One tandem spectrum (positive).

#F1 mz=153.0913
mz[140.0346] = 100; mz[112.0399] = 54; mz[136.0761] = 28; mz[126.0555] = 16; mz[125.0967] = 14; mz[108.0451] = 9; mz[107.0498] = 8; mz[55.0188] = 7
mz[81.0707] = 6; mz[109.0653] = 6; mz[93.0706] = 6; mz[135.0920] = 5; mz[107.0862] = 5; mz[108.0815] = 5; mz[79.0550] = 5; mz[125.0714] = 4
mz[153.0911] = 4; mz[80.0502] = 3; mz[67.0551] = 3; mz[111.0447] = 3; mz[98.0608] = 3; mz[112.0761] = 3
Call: The ion is C9H13O2+. Much of the strong signal is not assigned to this ion. Retention time: 359 s.

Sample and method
Organism: Cyrtopodium glutiniferum
Mass spectrometer: Q Exactive Plus
Preparation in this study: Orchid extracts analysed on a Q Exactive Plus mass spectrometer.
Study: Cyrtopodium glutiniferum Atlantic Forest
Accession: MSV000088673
